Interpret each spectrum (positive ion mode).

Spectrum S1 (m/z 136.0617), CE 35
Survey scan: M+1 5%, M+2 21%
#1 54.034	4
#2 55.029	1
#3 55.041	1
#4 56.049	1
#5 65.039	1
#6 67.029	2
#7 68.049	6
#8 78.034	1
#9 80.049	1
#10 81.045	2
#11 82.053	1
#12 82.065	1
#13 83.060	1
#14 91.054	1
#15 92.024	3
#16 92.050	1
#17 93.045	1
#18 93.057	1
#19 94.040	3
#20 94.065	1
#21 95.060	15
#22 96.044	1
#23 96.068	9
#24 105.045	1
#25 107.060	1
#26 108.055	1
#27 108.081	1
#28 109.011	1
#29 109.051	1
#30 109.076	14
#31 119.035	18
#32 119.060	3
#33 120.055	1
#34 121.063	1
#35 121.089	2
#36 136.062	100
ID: Composition C5H6N5+; not identified further. RT = 685 s

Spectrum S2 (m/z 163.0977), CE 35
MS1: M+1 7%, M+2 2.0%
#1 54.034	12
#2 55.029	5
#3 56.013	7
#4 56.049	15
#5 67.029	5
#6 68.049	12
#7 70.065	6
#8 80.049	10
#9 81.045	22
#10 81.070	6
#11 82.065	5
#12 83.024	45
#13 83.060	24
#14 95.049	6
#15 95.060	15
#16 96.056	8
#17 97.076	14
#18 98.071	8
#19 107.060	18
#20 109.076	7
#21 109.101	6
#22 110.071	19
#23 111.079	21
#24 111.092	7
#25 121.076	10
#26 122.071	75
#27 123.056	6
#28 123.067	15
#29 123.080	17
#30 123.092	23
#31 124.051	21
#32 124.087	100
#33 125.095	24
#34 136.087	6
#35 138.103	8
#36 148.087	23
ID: Composition C8H11N4+; not identified further. This scan alone may not settle the call. RT = 685 s.
Peak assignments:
m/z 54.034 C3H4N+
m/z 55.029 C2H3N2+
m/z 56.049 C3H6N+
m/z 67.029 C3H3N2+ loss of C5H8N2
m/z 68.049 C4H6N+ loss of C4H5N3
m/z 70.065 C4H8N+ loss of C4H3N3
m/z 80.049 C5H6N+ loss of C3H5N3
m/z 81.045 C4H5N2+ loss of C4H6N2
m/z 81.070 C6H9+ loss of C2H2N4
m/z 82.065 C5H8N+ loss of C3H3N3
m/z 83.060 C4H7N2+ loss of C4H4N2
m/z 95.060 C5H7N2+ loss of C3H4N2
m/z 96.056 C4H6N3+ loss of C4H5N
m/z 97.076 C5H9N2+ loss of C3H2N2
m/z 98.071 C4H8N3+ loss of C4H3N
m/z 107.060 C6H7N2+ loss of C2H4N2
m/z 109.076 C6H9N2+ loss of C2H2N2
m/z 110.071 C5H8N3+ loss of C3H3N
m/z 121.076 C7H9N2+ loss of CH2N2
m/z 122.071 C6H8N3+ loss of C2H3N
m/z 123.067 C5H7N4+ loss of C3H4
m/z 123.080 C6H9N3+•
m/z 123.092 C7H11N2+ loss of CN2
m/z 124.087 C6H10N3+ loss of C2HN
m/z 136.087 C7H10N3+ loss of HCN

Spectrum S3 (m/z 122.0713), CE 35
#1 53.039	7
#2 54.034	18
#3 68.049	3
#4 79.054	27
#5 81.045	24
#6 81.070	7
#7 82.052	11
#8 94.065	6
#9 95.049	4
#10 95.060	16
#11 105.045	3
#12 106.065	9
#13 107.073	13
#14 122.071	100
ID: Composition C6H8N3+; not identified further. Class: Azoles. The spectrum may be mixed. RT = 685 s.
Peak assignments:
m/z 53.039 C4H5+ loss of C2H3N3
m/z 54.034 C3H4N+ loss of C3H4N2
m/z 68.049 C4H6N+ loss of C2H2N2
m/z 81.045 C4H5N2+ loss of C2H3N
m/z 95.060 C5H7N2+ loss of HCN
m/z 105.045 C6H5N2+ loss of NH3
m/z 122.071 C6H8N3+ precursor

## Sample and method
Organism or sample type: Homo sapiens
MS platform: Thermo Orbitrap Fusion Lumos Tribrid
Study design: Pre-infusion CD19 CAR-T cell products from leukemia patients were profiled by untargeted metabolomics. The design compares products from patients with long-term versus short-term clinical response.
Method: reversed-phase positive mode
Clinical group: leukemia
Material: pre-infusion CD19 CAR-T cells
This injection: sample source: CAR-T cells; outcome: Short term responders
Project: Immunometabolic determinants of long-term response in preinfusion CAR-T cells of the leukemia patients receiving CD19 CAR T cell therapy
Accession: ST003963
